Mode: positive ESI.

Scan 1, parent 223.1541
mass:103.075, ab:999, id:C5H11O2+ (loss of C5H12O3)
mass:104.079, ab:70
mass:137.047, ab:79
mass:147.102, ab:46, id:C7H15O3+ (loss of C3H8O2)
mass:166.014, ab:45
mass:179.058, ab:103
mass:196.061, ab:146
Annotation: Likely Tetraglyme, COCCOCCOCCOCCOC or a close isomer (C10H22O5, [M+H]+). Eluted at 2.0 min.
Possible structures for C10H22O5 [M+H]+ (probability): Tetraglyme, COCCOCCOCCOCCOC (0.47); something else (0.53)

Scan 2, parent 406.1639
mass:84.045, ab:116, id:C4H6NO+
mass:98.096, ab:103, id:C6H12N+
mass:116.017, ab:119, id:C4H6NOS+
mass:131.086, ab:245, id:C10H11+
mass:144.011, ab:126, id:C5H6NO2S+
mass:156.084, ab:178, id:C8H14NS+
mass:156.102, ab:150, id:C8H14NO2+
mass:157.069, ab:116, id:C8H13OS+
mass:162.022, ab:533, id:C5H8NO3S+
mass:174.095, ab:104, id:C8H16NOS+
mass:191.107, ab:131, id:C12H15O2+
mass:209.117, ab:486, id:C12H17O3+ (loss of C4H11N3O4S)
mass:259.111, ab:999, id:C11H19N2O3S+ (loss of C5H9NO4)
mass:260.115, ab:156
Annotation: Likely formula C16H27N3O7S ([M+H]+, ion C16H28N3O7S+). This scan alone may not settle the call. Eluted at 1.8 min.
Possible structures for C16H27N3O7S [M+H]+ (probability): CCCC(CC=O)SCC(NC(=O)CCC(N)C(=O)O)C(=O)NCC(=O)O (0.30); something else (0.70)

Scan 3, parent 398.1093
mass:85.029, ab:132, id:C4H5O2+
mass:87.008, ab:53, id:C3H3O3+
mass:97.028, ab:105, id:C5H5O2+
mass:105.018, ab:102, id:C3H5O4+
mass:109.029, ab:111, id:C6H5O2+
mass:119.049, ab:61, id:C8H7O+
mass:127.039, ab:168, id:C6H7O3+
mass:132.044, ab:999, id:C8H6NO+
mass:132.987, ab:121
mass:133.048, ab:100
mass:147.044, ab:581, id:C9H7O2+
mass:148.048, ab:52
mass:150.055, ab:77, id:C8H8NO2+
mass:237.121, ab:400
Annotation: Likely formula C17H19NO10 ([M+H]+, ion C17H20NO10+). Likely class: Organooxygen compounds. This scan alone may not settle the call. Eluted at 1.9 min.
Possible structures for C17H19NO10 [M+H]+ (probability): O=C(O)CC(=O)OCC1OC(OC2C(O)=Nc3ccccc32)C(O)C(O)C1O (in silico) (0.16); something else (0.84)

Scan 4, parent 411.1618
mass:176.032, ab:305
mass:185.042, ab:999, id:C6H10NaO5+
mass:186.045, ab:65
mass:411.162, ab:860, id:C18H28NaO9+ precursor
Annotation: Ion formula probably C18H28NaO9+. This scan alone may not settle the call. Eluted at 2.0 min.

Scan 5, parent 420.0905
mass:134.097, ab:423, id:C9H12N+
mass:178.050, ab:205, id:C9H8NO3+
mass:178.086, ab:418, id:C10H12NO2+
mass:223.133, ab:337
mass:224.092, ab:417, id:C11H14NO4+ (loss of C6H5NaO6)
mass:245.064, ab:154, id:C8H14NaO7+ (loss of C9H5NO3)
mass:259.156, ab:191
mass:275.997, ab:141
mass:299.997, ab:224
mass:318.009, ab:289
mass:376.100, ab:369, id:C16H19NNaO8+ (loss of CO2)
mass:380.095, ab:999
mass:381.100, ab:138
mass:420.091, ab:796, id:C17H19NNaO10+ precursor
Annotation: Likely formula C17H19NO10 ([M+Na]+, ion C17H19NNaO10+). This scan alone may not settle the call. Eluted at 1.9 min.
Possible structures for C17H19NO10 [M+Na]+ (probability): O=C(O)CC(=O)OCC1OC(OC2C(O)=Nc3ccccc32)C(O)C(O)C1O (in silico) (0.11); O=C(O)CC(=O)OCC1OC(Oc2cc3cc[nH]c3cc2O)C(O)C(O)C1O (0.03); something else (0.86)

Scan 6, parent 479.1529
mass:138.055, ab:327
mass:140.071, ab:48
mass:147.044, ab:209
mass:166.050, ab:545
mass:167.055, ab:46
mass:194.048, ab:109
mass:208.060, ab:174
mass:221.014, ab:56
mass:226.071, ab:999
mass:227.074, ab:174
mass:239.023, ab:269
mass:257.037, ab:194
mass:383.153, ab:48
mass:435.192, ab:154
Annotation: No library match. Ranked ion formulas (unconfirmed): C18H27N2O13+ 0.19. Eluted at 1.9 min.

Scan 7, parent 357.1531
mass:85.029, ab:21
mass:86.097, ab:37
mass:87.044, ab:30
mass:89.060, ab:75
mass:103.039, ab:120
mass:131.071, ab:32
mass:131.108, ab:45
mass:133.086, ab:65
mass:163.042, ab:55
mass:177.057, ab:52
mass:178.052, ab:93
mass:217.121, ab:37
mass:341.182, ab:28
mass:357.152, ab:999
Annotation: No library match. No formula scored well. Fragments with one fitting formula: 131.071 C6H11O3+, 103.039 C4H7O3+, 89.060 C4H9O2+, 87.044 C4H7O2+, 86.097 C5H12N+, 85.029 C4H5O2+. Commonly read as 89.060 (polyethylene glycol unit), 86.097 (leucine or isoleucine immonium), though other structures fit. Eluted at 1.8 min.

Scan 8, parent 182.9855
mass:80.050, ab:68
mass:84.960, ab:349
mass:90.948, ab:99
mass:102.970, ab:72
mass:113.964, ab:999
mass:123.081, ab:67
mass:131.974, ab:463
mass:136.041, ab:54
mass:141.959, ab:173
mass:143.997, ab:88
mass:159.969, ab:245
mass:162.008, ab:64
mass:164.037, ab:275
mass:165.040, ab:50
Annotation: Likely inorganic or metal-containing ion. Eluted at 1.9 min.

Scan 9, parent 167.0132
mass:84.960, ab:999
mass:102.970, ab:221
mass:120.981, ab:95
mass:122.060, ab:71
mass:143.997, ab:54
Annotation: Likely inorganic or metal-containing ion. Eluted at 1.9 min.

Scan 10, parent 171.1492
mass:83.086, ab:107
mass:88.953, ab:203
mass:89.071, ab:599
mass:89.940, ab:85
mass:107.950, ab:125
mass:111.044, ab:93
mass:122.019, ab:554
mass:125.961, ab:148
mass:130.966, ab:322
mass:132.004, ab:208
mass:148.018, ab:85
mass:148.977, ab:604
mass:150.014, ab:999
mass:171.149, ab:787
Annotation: Ion formula probably C9H19N2O+. This spectrum alone may not be enough to confirm it. Some main peaks are unassigned, so the spectrum may be mixed. Eluted at 1.8 min.

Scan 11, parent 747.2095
mass:110.060, ab:47, id:C6H8NO+
mass:138.055, ab:44, id:C7H8NO2+
mass:166.050, ab:889, id:C8H8NO3+
mass:167.053, ab:84
mass:194.045, ab:999, id:C9H8NO4+
mass:195.048, ab:109
mass:212.055, ab:363, id:C9H10NO5+
Annotation: Ion formula probably C30H39N2O20+. Likely class: Organooxygen compounds. Eluted at 2.0 min.
Possible structures for C15H19NO10 [2M+H]+ (probability): DIMBOA + O-Hex, COc1ccc2c(c1)OC(OC1OC(CO)C(O)C(O)C1O)C(=O)N2O (0.30); something else (0.70)

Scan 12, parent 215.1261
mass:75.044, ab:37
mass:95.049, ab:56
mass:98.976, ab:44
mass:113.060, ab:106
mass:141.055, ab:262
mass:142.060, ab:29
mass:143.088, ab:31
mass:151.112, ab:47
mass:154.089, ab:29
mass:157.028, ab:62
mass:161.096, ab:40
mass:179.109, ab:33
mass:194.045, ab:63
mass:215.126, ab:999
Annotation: Ion formula probably C9H20NaO4+. This ion alone may not settle the call. Eluted at 1.8 min.

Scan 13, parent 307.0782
mass:145.026, ab:142, id:C7H6NaO2+ (loss of C6H10O5)
mass:147.046, ab:56
mass:157.078, ab:43
mass:158.062, ab:47
mass:185.042, ab:999, id:C6H10NaO5+ (loss of C7H6O2)
mass:186.046, ab:73
mass:307.078, ab:962, id:C13H16NaO7+ precursor
Annotation: [M+Na]+ of C13H16O7; a weak lead is Benzoyl-beta-D-glucoside, O=C(OC1OC(CO)C(O)C(O)C1O)c1ccccc1 or something close to it. This ion alone may not settle the call. Eluted at 1.8 min.

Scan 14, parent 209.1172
mass:84.960, ab:999
mass:93.070, ab:210, id:C7H9+ (loss of C5H8O3)
mass:102.970, ab:203
mass:105.070, ab:202, id:C8H9+ (loss of C4H8O3)
mass:107.086, ab:254, id:C8H11+ (loss of C4H6O3)
mass:121.065, ab:239, id:C8H9O+ (loss of C4H8O2)
mass:121.101, ab:223
mass:131.086, ab:744, id:C10H11+ (loss of C2H6O3)
mass:143.997, ab:352
mass:145.101, ab:256, id:C11H13+ (loss of CH2O2 + H2O)
mass:149.060, ab:296, id:C9H9O2+ (loss of C3H8O)
mass:149.096, ab:566, id:C10H13O+ (loss of C2H4O2)
mass:191.107, ab:313, id:C12H15O2+ (loss of H2O)
mass:209.120, ab:401
Annotation: Ion formula C12H17O3+; adduct and structure open. Eluted at 1.9 min.
Possible structures (probability): 12-hydroxyjasmonic acid, O=C(O)CC1CCC(=O)C1CC=CCCO as [M+H-H2O]+ (0.08); 4'-hydroxyjasmonic acid, CC(O)C=CCC1C(=O)CCC1CC(=O)O as [M+H-H2O]+ (0.04); 2-[4-oxo-5-[(Z)-pent-2-enyl]cyclopent-2-en-1-yl]acetic acid, CCC=CCC1C(=O)C=CC1CC(=O)O as [M+H]+ (0.04); something else (0.84)

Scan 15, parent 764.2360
mass:85.029, ab:41, id:C4H5O2+
mass:138.055, ab:42, id:C7H8NO2+
mass:166.050, ab:905, id:C8H8NO3+
mass:167.053, ab:73
mass:194.045, ab:999, id:C9H8NO4+
mass:195.048, ab:101
mass:212.055, ab:660, id:C9H10NO5+
mass:213.059, ab:76
Annotation: Ion formula probably C30H42N3O20+. This ion alone may not settle the call. Eluted at 2.0 min.

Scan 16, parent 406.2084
mass:131.086, ab:450, id:C10H11+
mass:145.029, ab:160, id:C9H5O2+
mass:149.096, ab:161, id:C10H13O+
mass:156.085, ab:94
mass:156.102, ab:90, id:C8H14NO2+
mass:162.022, ab:285
mass:177.055, ab:311, id:C10H9O3+
mass:191.107, ab:217, id:C12H15O2+
mass:199.037, ab:567
mass:209.117, ab:999, id:C12H17O3+ (loss of C6H15NO6)
mass:210.121, ab:155
mass:231.011, ab:263
mass:259.111, ab:504
mass:260.114, ab:99
Annotation: [M+NH4]+ of C18H28O9; a weak lead is 12:4+3O fatty acyl hexoside, O=C(O)CC1CCC(=O)C1CC=CCCOC1OC(CO)C(O)C(O)C1O or something close to it. This scan alone may not settle the call. Eluted at 1.9 min.

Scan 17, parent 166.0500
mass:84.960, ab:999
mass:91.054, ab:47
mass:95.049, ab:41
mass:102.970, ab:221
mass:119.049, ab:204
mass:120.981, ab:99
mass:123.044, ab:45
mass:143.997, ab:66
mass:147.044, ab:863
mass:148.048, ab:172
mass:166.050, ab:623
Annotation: Ion formula C8H8NO3+; adduct and structure open. Possibly formed in the source. Some main peaks are unassigned, so the spectrum may be mixed. Eluted at 1.9 min.

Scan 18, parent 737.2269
mass:396.097, ab:60
mass:413.129, ab:139
mass:575.173, ab:999, id:C26H32NaO13+ (loss of C6H10O5)
mass:576.177, ab:325
mass:577.190, ab:63
mass:737.227, ab:320, id:C32H42NaO18+ precursor
Annotation: Likely formula C32H42O18 ([M+Na]+, ion C32H42NaO18+). Eluted at 1.8 min.

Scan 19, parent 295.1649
mass:107.049, ab:48, id:C7H7O+ (loss of C8H16N2O3)
mass:134.060, ab:86, id:C8H8NO+ (loss of C7H15NO3)
mass:148.076, ab:38, id:C9H10NO+ (loss of C6H13NO3)
mass:176.071, ab:36, id:C10H10NO2+ (loss of C5H13NO2)
mass:232.929, ab:16
mass:235.144, ab:260, id:C13H19N2O2+ (loss of C2H4O2)
mass:236.147, ab:43
mass:295.165, ab:999, id:C15H23N2O4+ precursor
Annotation: [M+H]+ of C15H22N2O4; a weak lead is H-Tyr-Leu-OH, CC(C)CC(NC(=O)C(N)Cc1ccc(O)cc1)C(=O)O or something close to it. This scan alone may not settle the call. Eluted at 1.8 min.
Possible structures for C15H22N2O4 [M+H]+ (probability): H-Tyr-Leu-OH, CC(C)CC(NC(=O)C(N)Cc1ccc(O)cc1)C(=O)O (0.05); H-Tyr-Ile-OH, CCC(C)C(NC(=O)C(N)Cc1ccc(O)cc1)C(=O)O (0.05); CCCCC(NC(=O)C(N)Cc1ccc(O)cc1)C(=O)O (0.03); something else (0.87)

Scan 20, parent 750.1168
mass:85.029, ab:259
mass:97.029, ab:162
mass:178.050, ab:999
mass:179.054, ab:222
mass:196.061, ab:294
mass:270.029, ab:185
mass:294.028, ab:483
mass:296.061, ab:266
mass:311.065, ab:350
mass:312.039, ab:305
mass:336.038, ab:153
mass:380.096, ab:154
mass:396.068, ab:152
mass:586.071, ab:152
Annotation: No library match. No formula scored well. Fragments with one fitting formula: 97.029 C5H5O2+, 85.029 C4H5O2+. Eluted at 1.9 min.

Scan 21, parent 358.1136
mass:150.055, ab:214, id:C8H8NO2+
mass:178.050, ab:999, id:C9H8NO3+ (loss of C6H12O6)
mass:179.053, ab:117
mass:196.060, ab:71, id:C9H10NO4+ (loss of C6H10O5)
Annotation: Likely HMBOA + O-Hex, COc1ccc2c(c1)OC(OC1OC(CO)C(O)C(O)C1O)C(=O)N2 or a close isomer (C15H19NO9, [M+H]+). Eluted at 2.0 min.
Possible structures for C15H19NO9 [M+H]+ (probability): HMBOA + O-Hex, COc1ccc2c(c1)OC(OC1OC(CO)C(O)C(O)C1O)C(=O)N2 (0.75); COc1ccc2c(c1)OC(C1OC(CO)C(O)C(O)C1O)C(=O)N2O (0.03); something else (0.22)

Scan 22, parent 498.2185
mass:83.049, ab:45, id:C5H7O+
mass:111.044, ab:142, id:C6H7O2+
mass:153.055, ab:111, id:C8H9O3+
mass:157.050, ab:247, id:C7H9O4+
mass:171.065, ab:999, id:C8H11O4+
mass:172.069, ab:92
Annotation: Likely formula C20H32O13 ([M+NH4]+, ion C20H36NO13+). Eluted at 1.9 min.

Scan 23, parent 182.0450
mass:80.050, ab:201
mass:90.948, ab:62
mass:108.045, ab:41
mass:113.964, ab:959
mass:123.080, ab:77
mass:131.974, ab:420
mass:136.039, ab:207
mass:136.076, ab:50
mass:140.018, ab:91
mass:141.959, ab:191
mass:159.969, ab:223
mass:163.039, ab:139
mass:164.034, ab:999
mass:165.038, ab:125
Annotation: Likely formula C8H7NO4 ([M+H]+, ion C8H8NO4+). Some main peaks are unassigned, so the spectrum may be mixed. Eluted at 1.8 min.

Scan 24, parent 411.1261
mass:147.046, ab:78
mass:203.053, ab:748, id:C6H12NaO6+
mass:231.103, ab:123, id:C14H15O3+ (loss of C3H9NaO7)
mass:249.110, ab:999, id:C12H18NaO4+ (loss of C5H6O6)
mass:250.114, ab:160
mass:251.093, ab:77
mass:411.129, ab:261, id:C17H24NaO10+ precursor
Annotation: Ion formula probably C17H24NaO10+. This scan alone may not settle the call. Eluted at 1.9 min.

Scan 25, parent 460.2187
mass:81.070, ab:133, id:C6H9+
mass:84.081, ab:113, id:C5H10N+
mass:99.044, ab:103, id:C5H7O2+
mass:102.092, ab:68
mass:123.117, ab:426, id:C9H15+
mass:145.031, ab:69
mass:145.052, ab:208, id:C9H7NO+•
mass:177.057, ab:107, id:C13H7N+•
mass:202.108, ab:880, id:C9H16NO4+
mass:203.055, ab:252, id:C8H11O6+
mass:203.113, ab:101
mass:260.113, ab:999, id:C11H18NO6+
mass:261.116, ab:136
mass:460.218, ab:764, id:C21H34NO10+ precursor
Annotation: Ion formula probably C21H34NO10+. Eluted at 1.9 min.
Possible structures for C21H33NO10 [M+H]+ (probability): CC1(C)CC(OC(=O)CCC(=O)O)CC(C)(C)N1CCOC(=O)CCC(=O)OCC(=O)O (in silico) (0.11); something else (0.89)

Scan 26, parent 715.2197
mass:85.029, ab:93, id:C4H5O2+
mass:124.039, ab:116, id:C6H6NO2+
mass:127.040, ab:62
mass:145.051, ab:70
mass:150.057, ab:97
mass:154.050, ab:200, id:C7H8NO3+
mass:164.035, ab:123, id:C8H6NO3+
mass:166.050, ab:318, id:C8H8NO3+
mass:178.050, ab:999, id:C9H8NO3+
mass:179.054, ab:116
mass:194.045, ab:458, id:C9H8NO4+
mass:195.050, ab:54
mass:196.061, ab:297, id:C9H10NO4+
mass:212.055, ab:180, id:C9H10NO5+
Annotation: [2M+H]+ of C15H19NO9; a weak lead is HMBOA + O-Hex, COc1ccc2c(c1)OC(OC1OC(CO)C(O)C(O)C1O)C(=O)N2 or something close to it. This ion alone may not settle the call. Eluted at 2.0 min.

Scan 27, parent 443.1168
mass:113.021, ab:107, id:C3H6NaO3+
mass:127.037, ab:89, id:C4H8NaO3+
mass:157.048, ab:120, id:C5H10NaO4+
mass:161.021, ab:357, id:C7H6NaO3+
mass:169.047, ab:109, id:C6H10NaO4+
mass:177.016, ab:109, id:C7H6NaO4+
mass:185.042, ab:198, id:C6H10NaO5+
mass:186.050, ab:230
mass:193.047, ab:348, id:C8H10NaO4+
mass:201.037, ab:279, id:C6H10NaO6+
mass:274.066, ab:158
mass:324.083, ab:94
mass:412.098, ab:258, id:C16H21NaO11+•
mass:443.116, ab:999, id:C17H24NaO12+ precursor
Annotation: Likely formula C17H24O12 ([M+Na]+, ion C17H24NaO12+). Eluted at 1.9 min.

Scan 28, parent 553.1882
mass:85.029, ab:87, id:C4H5O2+
mass:138.056, ab:45
mass:145.050, ab:66, id:C6H9O4+
mass:166.050, ab:785, id:C8H8NO3+
mass:167.053, ab:59
mass:194.045, ab:999, id:C9H8NO4+
mass:195.048, ab:122
mass:212.055, ab:458, id:C9H10NO5+
mass:213.062, ab:60, id:C6H13O8+
mass:229.122, ab:58, id:C15H17O2+
mass:447.356, ab:44
Annotation: [M+NH4]+ of C21H29NO15; a weak lead is DIBOA dihexose, COc1ccc2c(c1)OC(OC1OC(CO)C(O)C(OC3OC(CO)C(O)C(O)C3O)C1O)C(=O)N2O or something close to it. Eluted at 1.8 min.
Possible structures for C21H29NO15 [M+NH4]+ (probability): DIBOA dihexose, COc1ccc2c(c1)OC(OC1OC(CO)C(O)C(OC3OC(CO)C(O)C(O)C3O)C1O)C(=O)N2O (0.26); COc1ccc2c(c1)OC(OC1OC(CO)C(O)C(O)C1O)C(=O)N2OC1OC(CO)C(O)C(O)C1O (0.13); COc1ccc2c(c1)OC(OC1OC(COC3OC(CO)C(O)C(O)C3O)C(O)C(O)C1O)C(=O)N2O (in silico) (0.05); COc1ccc2c(c1)OC(OC1OC(CO)C(OC3OC(CO)C(O)C(O)C3O)C(O)C1O)C(=O)N2O (in silico) (0.03); DIMBOA + O-Hex-Hex, COc1ccc2c(c1)OC(OC1OC(CO)C(O)C(O)C1OC1OC(CO)C(O)C(O)C1O)C(=O)N2O (in silico) (0.03); something else (0.50)

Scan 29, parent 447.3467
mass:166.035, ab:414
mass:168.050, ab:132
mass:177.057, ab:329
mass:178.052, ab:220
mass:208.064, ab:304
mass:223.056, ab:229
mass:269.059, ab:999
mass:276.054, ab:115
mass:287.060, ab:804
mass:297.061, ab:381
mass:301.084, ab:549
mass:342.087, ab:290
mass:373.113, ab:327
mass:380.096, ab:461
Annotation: Ion formula probably C28H47O4+. This scan alone may not settle the call. Some main peaks are unassigned, so the spectrum may be mixed. Eluted at 2.0 min.

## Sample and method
Organism: Zea mays
MS platform: Q-Exactive
Preparation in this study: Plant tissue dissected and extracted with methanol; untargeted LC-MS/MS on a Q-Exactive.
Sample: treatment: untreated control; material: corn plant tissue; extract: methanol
Project: Corn-Bacillus Interaction V
Keywords: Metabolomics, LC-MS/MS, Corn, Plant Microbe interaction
